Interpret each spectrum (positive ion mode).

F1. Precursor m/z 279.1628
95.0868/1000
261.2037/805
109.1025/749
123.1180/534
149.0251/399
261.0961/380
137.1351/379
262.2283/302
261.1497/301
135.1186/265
Ion C16H23O4+, likely [M+H]+ of C16H22O4; structure open. This scan alone may not settle the call. (p = 0.90). Elutes at 2.3 min.
Assigned peaks: 95.0868 C7H11+ loss of C9H12O4; 109.1025 C8H13+ loss of C8H10O4; 123.1180 C9H15+ loss of C7H8O4; 135.1186 C10H15+ loss of C6H8O4; 137.1351 C10H17+ loss of C6H6O4; 149.0251 C8H5O3+ loss of C8H18O

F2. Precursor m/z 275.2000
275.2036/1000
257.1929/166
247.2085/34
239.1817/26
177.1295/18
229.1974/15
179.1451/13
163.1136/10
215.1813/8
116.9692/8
Tentative composition C18H27O2+. (p = 0.80). Elutes at 2.5 min.
Assigned peaks: 163.1136 C11H15O+ loss of C7H12O; 177.1295 C12H17O+ loss of C6H10O; 179.1451 C12H19O+ loss of C6H8O; 215.1813 C16H23+ loss of C2H4O2; 229.1974 C17H25+ loss of CH2O2; 239.1817 C18H23+ loss of 2 H2O; 247.2085 C17H27O+ loss of CO; 257.1929 C18H25O+ loss of H2O; 275.2036 C18H27O2+ precursor
Ranked candidates for C18H26O2 [M+H]+: Nandrolone, CC12CCC3C4CCC(=O)C=C4CCC3C1CCC2O: 7%; CC12CCC3C4=CC(=O)CCC4CCC3C1CCC2O: 7%; other: 86%

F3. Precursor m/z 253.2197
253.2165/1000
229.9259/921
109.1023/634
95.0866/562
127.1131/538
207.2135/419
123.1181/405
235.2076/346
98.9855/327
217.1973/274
The ion at 127.1131 would be the monomer if this is a proton-bound dimer. Precursor loses CH2O2 to 207.2135. Elutes at 2.9 min.

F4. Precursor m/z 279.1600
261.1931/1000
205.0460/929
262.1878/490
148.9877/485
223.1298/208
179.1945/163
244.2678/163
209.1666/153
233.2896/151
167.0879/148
Composition C16H23O4+; not identified further. This scan alone may not settle the call. Some main peaks are unassigned, so the spectrum may be mixed. Elutes at 3.4 min.

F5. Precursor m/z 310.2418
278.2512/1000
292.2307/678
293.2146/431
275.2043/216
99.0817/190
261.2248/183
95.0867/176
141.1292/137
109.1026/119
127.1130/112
Composition C18H32NO3+; not identified further. (p = 0.98). Elutes at 3.5 min.
Assigned peaks: 95.0867 C7H11+; 99.0817 C6H11O+; 109.1026 C8H13+; 127.1130 C8H15O+ loss of C10H17NO2; 141.1292 C9H17O+ loss of C9H15NO2; 275.2043 C18H27O2+ loss of H2O + NH3; 292.2307 C18H30NO2+ loss of H2O; 293.2146 C18H29O3+ loss of NH3

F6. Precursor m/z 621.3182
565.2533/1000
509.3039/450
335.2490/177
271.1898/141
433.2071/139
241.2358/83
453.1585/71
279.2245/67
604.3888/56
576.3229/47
Ion C33H51O7P2+, likely [M+H]+ of C33H50O7P2; structure open. This scan alone may not settle the call. (p = 0.88). Elutes at 3.8 min.
Assigned peaks: 565.2533 C29H43O7P2+ loss of C4H8
Ranked candidates for C33H50O7P2 [M+H]+: CC(C)(C)c1ccc(OP2OCC3(CO2)COP(=O)(Oc2ccc(C(C)(C)C)cc2C(C)(C)C)OC3)c(C(C)(C)C)c1: 29%; CC(C)(C)c1ccc(OP2(=O)OCC3(CO2)COP(=O)(c2ccc(C(C)(C)C)cc2C(C)(C)C)OC3)c(C(C)(C)C)c1 (in silico): 3%; other: 68%

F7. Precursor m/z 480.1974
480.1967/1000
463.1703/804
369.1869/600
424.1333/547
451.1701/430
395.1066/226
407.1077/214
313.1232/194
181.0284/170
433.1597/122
Tentative formulas, best first: C24H31N3NaO4S+ 0.39; C29H26N3O4+ 0.19. Elutes at 4.1 min.

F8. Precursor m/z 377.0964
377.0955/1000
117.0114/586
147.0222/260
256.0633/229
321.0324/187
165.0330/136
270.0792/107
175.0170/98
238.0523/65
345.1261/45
Reads as calcium adduct ion (CaC17H21O7+). (p = 0.78). Elutes at 4.1 min.

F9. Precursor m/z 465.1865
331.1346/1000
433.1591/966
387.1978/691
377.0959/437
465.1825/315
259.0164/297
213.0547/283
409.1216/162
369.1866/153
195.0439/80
Tentative formulas, best first: C20H35O8P2+ 0.18. Elutes at 4.2 min.

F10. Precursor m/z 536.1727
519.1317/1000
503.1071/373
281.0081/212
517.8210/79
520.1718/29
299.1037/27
Likely siloxane background ion. This scan alone may not settle the call. (p = 0.93). Elutes at 4.3 min.

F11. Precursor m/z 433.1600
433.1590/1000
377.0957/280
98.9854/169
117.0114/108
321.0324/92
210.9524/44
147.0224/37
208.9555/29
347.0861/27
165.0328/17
Tentative composition C19H31O7P2+. (p = 0.53). Elutes at 4.5 min.
Assigned peaks: 98.9854 H4O4P+; 147.0224 C5H8O3P+; 165.0328 C5H10O4P+; 321.0324 C11H15O7P2+ loss of C8H16; 347.0861 C14H21O6P2+ loss of C5H10O; 377.0957 C15H23O7P2+ loss of C4H8; 433.1590 C19H31O7P2+ precursor
Ranked candidates for C19H30O7P2 [M+H]+: CC(C)(C)c1ccc(OP2(=O)OCC3(COP(=O)(O)C3)CO2)c(C(C)(C)C)c1 (in silico): 13%; other: 87%

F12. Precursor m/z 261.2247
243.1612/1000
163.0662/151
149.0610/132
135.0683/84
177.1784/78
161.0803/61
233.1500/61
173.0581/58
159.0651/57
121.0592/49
Composition C18H29O+; not identified further. This scan alone may not settle the call. Some main peaks are unassigned, so the spectrum may be mixed. Elutes at 5.7 min.

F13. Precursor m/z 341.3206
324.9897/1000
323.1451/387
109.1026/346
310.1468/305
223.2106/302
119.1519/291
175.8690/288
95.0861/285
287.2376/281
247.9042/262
Small ions: 109.1026 C8H13+, 95.0861 C7H11+. Elutes at 5.7 min.

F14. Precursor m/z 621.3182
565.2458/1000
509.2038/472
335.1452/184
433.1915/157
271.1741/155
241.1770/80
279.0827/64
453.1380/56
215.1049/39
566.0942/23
Composition C33H51O7P2+; not identified further. This scan alone may not settle the call. Elutes at 5.9 min.

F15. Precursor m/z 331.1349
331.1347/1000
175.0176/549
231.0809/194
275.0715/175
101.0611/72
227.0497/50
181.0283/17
Tentative composition C15H24O6P+. (p = 0.50). Elutes at 5.9 min.
Assigned peaks: 101.0611 C5H9O2+; 175.0176 C6H8O4P+ loss of C9H16O2; 227.0497 C10H12O4P+ loss of C5H12O2; 231.0809 C10H16O4P+ loss of C5H8O2; 275.0715 C11H16O6P+ loss of C4H8; 331.1347 C15H24O6P+ precursor
Ranked candidates for C15H23O6P [M+H]+: CCCCOP(=O)(OCC1(CO)COC1)Oc1ccccc1 (in silico): 15%; other: 85%

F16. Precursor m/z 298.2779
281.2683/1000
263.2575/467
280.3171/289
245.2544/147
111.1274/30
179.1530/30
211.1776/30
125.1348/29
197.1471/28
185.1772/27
Composition C18H36NO2+; not identified further. This scan alone may not settle the call. Some main peaks are unassigned, so the spectrum may be mixed. Elutes at 6.0 min.

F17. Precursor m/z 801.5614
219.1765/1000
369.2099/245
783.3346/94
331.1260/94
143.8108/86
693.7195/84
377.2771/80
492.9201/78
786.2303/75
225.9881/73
[M+NH4]+ of C48H69N3O6; best candidate, uncertain: Irganox 3114, CC(C)(C)c1cc(Cn2c(=O)n(Cc3cc(C(C)(C)C)c(O)c(C(C)(C)C)c3)c(=O)n(Cc3cc(C(C)(C)C)c(O)c(C(C)(C)C)c3)c2=O)cc(C(C)(C)C)c1O. (p = 0.52). Elutes at 6.2 min.
Assigned peaks: 219.1765 C15H23O+; 331.1260 C24H15N2+; 369.2099 C23H29O4+
Ranked candidates for C48H69N3O6 [M+NH4]+: Irganox 3114, CC(C)(C)c1cc(Cn2c(=O)n(Cc3cc(C(C)(C)C)c(O)c(C(C)(C)C)c3)c(=O)n(Cc3cc(C(C)(C)C)c(O)c(C(C)(C)C)c3)c2=O)cc(C(C)(C)C)c1O: 52%; other: 48%

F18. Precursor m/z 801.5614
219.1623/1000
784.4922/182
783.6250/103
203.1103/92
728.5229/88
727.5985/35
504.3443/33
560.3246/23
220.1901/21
Tentatively Irganox 3114, CC(C)(C)c1cc(Cn2c(=O)n(Cc3cc(C(C)(C)C)c(O)c(C(C)(C)C)c3)c(=O)n(Cc3cc(C(C)(C)C)c(O)c(C(C)(C)C)c3)c2=O)cc(C(C)(C)C)c1O or a related isomer (C48H69N3O6, [M+NH4]+). This scan alone may not settle the call. (p = 0.67). Elutes at 6.2 min.
Ranked candidates for C48H69N3O6 [M+NH4]+: Irganox 3114, CC(C)(C)c1cc(Cn2c(=O)n(Cc3cc(C(C)(C)C)c(O)c(C(C)(C)C)c3)c(=O)n(Cc3cc(C(C)(C)C)c(O)c(C(C)(C)C)c3)c2=O)cc(C(C)(C)C)c1O: 33%; other: 67%

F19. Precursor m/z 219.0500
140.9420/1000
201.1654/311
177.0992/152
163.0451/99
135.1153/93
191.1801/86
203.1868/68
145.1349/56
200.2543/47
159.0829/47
Composition C12H11O2S+; not identified further. This scan alone may not settle the call. Some main peaks are unassigned, so the spectrum may be mixed. Elutes at 6.5 min.

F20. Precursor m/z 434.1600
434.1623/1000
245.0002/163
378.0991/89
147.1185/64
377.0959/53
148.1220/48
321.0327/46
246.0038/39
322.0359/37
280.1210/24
Precursor loses C4H8 to 378.0991. Small ions: 147.1185 C11H15+. Elutes at 6.6 min.

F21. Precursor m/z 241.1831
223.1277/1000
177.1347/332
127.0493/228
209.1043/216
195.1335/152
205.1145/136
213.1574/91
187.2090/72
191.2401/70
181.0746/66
Composition C14H25O3+; not identified further. This scan alone may not settle the call. Some main peaks are unassigned, so the spectrum may be mixed. Elutes at 6.8 min.

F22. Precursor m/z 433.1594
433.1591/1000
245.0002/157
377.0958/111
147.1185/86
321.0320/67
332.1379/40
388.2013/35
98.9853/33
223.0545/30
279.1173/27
Small ions: 147.1185 C11H15+. Elutes at 6.8 min.

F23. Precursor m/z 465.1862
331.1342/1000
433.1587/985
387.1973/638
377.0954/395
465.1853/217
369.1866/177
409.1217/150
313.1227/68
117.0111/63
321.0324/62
Tentative formulas, best first: C20H35O8P2+ 0.16. Elutes at 6.9 min.

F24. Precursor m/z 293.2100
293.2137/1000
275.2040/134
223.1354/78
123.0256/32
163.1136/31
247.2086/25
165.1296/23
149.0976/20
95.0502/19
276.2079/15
Unknown. Elutes at 7.0 min.

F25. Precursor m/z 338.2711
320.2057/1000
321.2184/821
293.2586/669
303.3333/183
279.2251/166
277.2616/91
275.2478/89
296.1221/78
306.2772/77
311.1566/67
Tentative composition C20H36NO3+. Some main peaks are unassigned, so the spectrum may be mixed. Elutes at 7.2 min.

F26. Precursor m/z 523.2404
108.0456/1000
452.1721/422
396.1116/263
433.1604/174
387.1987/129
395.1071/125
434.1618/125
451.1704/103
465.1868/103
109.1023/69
Small ions: 109.1023 C8H13+. Elutes at 7.3 min.

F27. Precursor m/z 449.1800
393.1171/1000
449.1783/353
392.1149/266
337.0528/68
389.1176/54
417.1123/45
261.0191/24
Precursor loses C4H8 to 393.1171. Tentative formulas, best first: C30H25O4+ 0.10. Elutes at 7.7 min.

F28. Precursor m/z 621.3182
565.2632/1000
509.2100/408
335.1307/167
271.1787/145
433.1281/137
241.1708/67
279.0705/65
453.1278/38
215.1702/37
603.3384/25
Composition C33H51O7P2+; not identified further. This scan alone may not settle the call. Elutes at 7.9 min.

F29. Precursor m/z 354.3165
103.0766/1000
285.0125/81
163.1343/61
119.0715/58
Small ions: 119.0715 C5H11O3+, 103.0766 C5H11O2+. Elutes at 8.1 min.

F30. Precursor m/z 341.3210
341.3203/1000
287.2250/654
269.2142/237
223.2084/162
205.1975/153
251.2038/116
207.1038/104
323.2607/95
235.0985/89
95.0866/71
Small ions: 95.0866 C7H11+. Elutes at 8.3 min.

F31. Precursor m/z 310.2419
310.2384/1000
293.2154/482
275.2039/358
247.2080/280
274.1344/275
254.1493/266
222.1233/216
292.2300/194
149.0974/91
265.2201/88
Precursor loses NH3 to 293.2154, CH3NO to 265.2201. Tentative formulas, best first: C18H32NO3+ 0.82. Assuming C18H32NO3+: assigned ions: 293.2154 C18H29O3+, 292.2300 C18H30NO2+, 275.2039 C18H27O2+, 265.2201 C17H29O2+, 247.2080 C17H27O+, 149.0974 C10H13O+. Elutes at 8.3 min.

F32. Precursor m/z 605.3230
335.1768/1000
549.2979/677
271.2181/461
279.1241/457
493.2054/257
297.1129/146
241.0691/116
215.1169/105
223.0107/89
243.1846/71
Composition C33H51O6P2+; not identified further. This scan alone may not settle the call. Elutes at 8.4 min.

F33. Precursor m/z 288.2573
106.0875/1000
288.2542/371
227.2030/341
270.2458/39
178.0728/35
Likely Lauryl diethanolamide, CCCCCCCCCCCC(=O)N(CCO)CCO or a close isomer (C16H33NO3, [M+H]+). Likely class: Fatty Acyls. (p = 0.87). Elutes at 8.6 min.
Assigned peaks: 106.0875 C4H12NO2+ loss of C12H22O; 227.2030 C14H27O2+ loss of C2H7NO; 288.2542 C16H34NO3+ precursor
Ranked candidates for C16H33NO3 [M+H]+: Lauryl diethanolamide, CCCCCCCCCCCC(=O)N(CCO)CCO: 87%; other: 13%

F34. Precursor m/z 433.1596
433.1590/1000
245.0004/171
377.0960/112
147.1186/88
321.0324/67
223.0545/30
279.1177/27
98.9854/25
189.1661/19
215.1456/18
Small ions: 147.1186 C11H15+. Elutes at 8.9 min.

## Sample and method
Organism or sample type: Mus musculus
MS platform: LTQ Orbitrap Velos
Preparation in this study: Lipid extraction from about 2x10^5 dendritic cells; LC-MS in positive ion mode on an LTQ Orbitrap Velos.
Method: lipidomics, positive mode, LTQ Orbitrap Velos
Material: dendritic cells
Treatment: mock inoculum
Time: 24 h
Study: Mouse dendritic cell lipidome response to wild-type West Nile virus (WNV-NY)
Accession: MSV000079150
